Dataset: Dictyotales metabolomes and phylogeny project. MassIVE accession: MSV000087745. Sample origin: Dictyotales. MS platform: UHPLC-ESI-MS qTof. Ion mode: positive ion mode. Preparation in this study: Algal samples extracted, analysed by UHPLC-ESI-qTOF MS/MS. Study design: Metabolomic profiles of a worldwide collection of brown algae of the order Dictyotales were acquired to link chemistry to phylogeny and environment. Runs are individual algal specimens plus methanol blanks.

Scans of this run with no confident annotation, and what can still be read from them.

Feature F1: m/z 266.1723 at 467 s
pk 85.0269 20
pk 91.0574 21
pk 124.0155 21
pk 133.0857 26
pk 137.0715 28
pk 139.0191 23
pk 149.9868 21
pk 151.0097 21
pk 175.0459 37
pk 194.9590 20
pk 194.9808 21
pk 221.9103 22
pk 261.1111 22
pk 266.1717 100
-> Composition C13H25NNaO3+; not identified further. This ion alone may not settle the call.

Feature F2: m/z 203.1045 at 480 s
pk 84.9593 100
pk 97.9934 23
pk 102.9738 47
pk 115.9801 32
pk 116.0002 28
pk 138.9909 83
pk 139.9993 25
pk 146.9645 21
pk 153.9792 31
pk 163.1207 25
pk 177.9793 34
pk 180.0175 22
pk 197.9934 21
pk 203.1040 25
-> Composition C11H16NaO2+; not identified further. This ion alone may not settle the call. Much of the strong signal is not assigned to this ion.

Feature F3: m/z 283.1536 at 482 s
pk 71.0905 19
pk 85.0276 24 <C4H5O2+>
pk 99.0445 22 <C5H7O2+>
pk 107.0851 37 <C8H11+>
pk 125.0955 100 <C8H13O+>
pk 139.0747 35 <C8H11O2+>
pk 141.0549 25 <C7H9O3+>
pk 145.1012 22 <C11H13+>
pk 149.0592 74 <C9H9O2+>
pk 181.1216 34 <C11H17O2+>
pk 205.1236 24
pk 207.1401 24
pk 223.1369 42
pk 224.1334 19
-> Likely formula C15H22O5 ([M+H]+, ion C15H23O5+).

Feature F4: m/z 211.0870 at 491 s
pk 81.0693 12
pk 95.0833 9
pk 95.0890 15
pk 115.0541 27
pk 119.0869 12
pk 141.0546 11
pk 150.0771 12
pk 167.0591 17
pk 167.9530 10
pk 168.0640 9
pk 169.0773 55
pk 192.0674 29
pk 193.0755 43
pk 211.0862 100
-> Likely formula C13H10N2O ([M+H]+, ion C13H11N2O+).

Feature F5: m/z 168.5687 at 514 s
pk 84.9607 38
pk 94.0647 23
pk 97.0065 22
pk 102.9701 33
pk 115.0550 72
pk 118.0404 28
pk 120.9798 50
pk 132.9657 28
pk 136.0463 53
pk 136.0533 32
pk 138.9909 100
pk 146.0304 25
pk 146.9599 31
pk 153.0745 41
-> No annotation.

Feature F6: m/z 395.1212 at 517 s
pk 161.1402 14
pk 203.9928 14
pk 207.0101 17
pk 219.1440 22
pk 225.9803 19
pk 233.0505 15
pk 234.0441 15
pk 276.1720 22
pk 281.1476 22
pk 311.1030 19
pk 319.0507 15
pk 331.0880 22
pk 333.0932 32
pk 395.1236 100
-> Fragments with one fitting formula: 161.1402 C6H17N4O+.

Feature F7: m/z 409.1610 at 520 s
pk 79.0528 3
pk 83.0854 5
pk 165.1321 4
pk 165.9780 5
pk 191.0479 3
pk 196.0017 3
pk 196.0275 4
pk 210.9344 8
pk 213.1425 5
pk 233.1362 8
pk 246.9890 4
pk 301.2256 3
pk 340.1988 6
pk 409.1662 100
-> Fragments with one fitting formula: 83.0854 C6H11+.

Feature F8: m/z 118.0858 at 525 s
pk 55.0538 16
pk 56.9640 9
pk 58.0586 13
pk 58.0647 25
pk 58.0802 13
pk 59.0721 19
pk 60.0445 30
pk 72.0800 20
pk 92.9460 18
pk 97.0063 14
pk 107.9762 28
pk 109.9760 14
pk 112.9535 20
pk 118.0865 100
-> Composition C5H12NO2+; not identified further.
